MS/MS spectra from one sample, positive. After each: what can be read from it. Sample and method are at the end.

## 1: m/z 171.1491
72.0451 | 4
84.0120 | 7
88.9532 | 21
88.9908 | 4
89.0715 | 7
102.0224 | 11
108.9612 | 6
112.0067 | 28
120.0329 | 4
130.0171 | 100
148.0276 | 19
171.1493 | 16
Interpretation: Composition C9H19N2O+; not identified further. A better scan would help confirm this. Some main peaks are unassigned, so the spectrum may be mixed. Elutes at 163 s.

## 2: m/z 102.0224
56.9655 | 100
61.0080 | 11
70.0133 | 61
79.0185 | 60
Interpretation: Neutral losses: C2H7N to 56.9655. No confident formula. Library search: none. Elutes at 163 s.

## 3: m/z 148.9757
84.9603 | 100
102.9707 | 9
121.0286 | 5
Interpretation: Likely calcium adduct ion: CaC2H5O5+. Elutes at 165 s.

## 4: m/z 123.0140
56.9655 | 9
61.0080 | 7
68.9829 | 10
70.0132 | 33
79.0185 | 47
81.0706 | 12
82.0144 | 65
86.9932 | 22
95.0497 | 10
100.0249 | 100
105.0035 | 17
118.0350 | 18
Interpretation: Likely magnesium adduct ion: MgC2H6NO2Na+. Elutes at 164 s.

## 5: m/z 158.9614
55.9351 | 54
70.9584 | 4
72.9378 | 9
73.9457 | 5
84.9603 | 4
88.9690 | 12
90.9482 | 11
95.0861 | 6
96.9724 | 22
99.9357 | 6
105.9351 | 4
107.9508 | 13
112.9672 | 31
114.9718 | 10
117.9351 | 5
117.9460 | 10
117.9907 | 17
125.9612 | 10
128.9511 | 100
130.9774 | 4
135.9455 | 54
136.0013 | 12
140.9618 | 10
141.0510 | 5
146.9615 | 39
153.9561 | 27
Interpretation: Likely inorganic or metal-containing ion. Elutes at 163 s.

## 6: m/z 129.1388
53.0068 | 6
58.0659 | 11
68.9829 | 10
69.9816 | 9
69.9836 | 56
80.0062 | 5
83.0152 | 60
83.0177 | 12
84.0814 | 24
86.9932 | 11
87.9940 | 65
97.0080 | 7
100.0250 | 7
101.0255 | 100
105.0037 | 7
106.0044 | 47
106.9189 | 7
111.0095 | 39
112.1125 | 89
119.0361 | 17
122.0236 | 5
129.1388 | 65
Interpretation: Ion C7H17N2+, likely [M+H]+ of C7H16N2; structure open. Some main peaks are unassigned, so the spectrum may be mixed. Elutes at 165 s.

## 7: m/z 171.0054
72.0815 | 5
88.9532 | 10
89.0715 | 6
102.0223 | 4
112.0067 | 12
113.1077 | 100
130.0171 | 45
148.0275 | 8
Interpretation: No confident formula. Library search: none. Elutes at 166 s.

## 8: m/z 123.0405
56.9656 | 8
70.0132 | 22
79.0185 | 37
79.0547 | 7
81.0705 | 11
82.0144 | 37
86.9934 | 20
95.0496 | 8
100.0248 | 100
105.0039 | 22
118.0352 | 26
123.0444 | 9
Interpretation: Likely magnesium adduct ion: MgC4H7N2O+. Elutes at 165 s.

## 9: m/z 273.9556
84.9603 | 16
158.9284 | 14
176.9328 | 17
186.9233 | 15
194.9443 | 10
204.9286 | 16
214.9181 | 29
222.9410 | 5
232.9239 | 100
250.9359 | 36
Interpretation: Likely inorganic or metal-containing ion. Elutes at 166 s.

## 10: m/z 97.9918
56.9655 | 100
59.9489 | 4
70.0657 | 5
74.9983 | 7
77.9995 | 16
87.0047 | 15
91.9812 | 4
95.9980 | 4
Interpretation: Likely magnesium adduct ion: MgC2H4NS+. A better scan would help confirm this. Elutes at 166 s.

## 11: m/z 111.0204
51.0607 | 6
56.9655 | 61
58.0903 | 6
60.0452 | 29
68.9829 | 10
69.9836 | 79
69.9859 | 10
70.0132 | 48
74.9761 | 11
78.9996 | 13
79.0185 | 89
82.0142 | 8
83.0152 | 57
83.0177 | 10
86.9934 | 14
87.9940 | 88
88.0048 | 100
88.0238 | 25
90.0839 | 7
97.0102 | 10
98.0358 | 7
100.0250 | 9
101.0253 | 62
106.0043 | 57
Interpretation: No confident formula. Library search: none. Elutes at 163 s.

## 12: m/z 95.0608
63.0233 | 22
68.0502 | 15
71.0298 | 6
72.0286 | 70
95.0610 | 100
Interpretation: Composition C5H7N2+; not identified further. A better scan would help confirm this. Elutes at 164 s.

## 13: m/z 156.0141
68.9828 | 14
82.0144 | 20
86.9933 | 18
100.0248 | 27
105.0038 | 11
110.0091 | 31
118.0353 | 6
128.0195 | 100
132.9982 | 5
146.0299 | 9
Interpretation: Likely magnesium adduct ion: MgC4H6NO4+. Elutes at 164 s.

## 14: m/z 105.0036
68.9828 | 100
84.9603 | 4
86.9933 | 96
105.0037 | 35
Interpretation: Likely magnesium adduct ion: MgCH5O4+. Elutes at 162 s.

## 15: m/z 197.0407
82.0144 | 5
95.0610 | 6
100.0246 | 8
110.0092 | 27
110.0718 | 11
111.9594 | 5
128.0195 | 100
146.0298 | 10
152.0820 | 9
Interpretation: Likely magnesium adduct ion: MgC6H9N2O4+. Elutes at 166 s.

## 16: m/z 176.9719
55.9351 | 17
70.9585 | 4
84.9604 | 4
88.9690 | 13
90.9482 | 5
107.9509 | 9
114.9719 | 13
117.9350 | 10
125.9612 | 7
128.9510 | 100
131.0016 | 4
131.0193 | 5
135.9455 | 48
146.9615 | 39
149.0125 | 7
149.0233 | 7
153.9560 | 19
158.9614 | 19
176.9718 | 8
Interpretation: Likely inorganic or metal-containing ion. Elutes at 162 s.

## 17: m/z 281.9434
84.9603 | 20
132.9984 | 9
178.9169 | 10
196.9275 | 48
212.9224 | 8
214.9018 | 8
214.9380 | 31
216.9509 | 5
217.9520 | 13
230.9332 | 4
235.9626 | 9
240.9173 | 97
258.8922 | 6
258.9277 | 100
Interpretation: Likely inorganic or metal-containing ion. Elutes at 163 s.

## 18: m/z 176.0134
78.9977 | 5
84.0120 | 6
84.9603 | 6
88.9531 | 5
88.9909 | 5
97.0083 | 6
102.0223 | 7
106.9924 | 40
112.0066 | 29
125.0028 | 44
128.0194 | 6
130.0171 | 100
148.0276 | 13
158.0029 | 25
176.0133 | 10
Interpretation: Likely calcium adduct ion: CaC6H6N3O+. Elutes at 163 s.

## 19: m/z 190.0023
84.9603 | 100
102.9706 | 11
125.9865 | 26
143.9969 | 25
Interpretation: Likely inorganic or metal-containing ion. Elutes at 164 s.

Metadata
Source: Gossypium
Mass spectrometer: Q Exactive
Preparation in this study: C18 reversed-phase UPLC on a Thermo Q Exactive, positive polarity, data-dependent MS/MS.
Material: cotton leaves
Method: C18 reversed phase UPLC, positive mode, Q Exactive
Data set: Massive Cotton pos gutcontent faeces
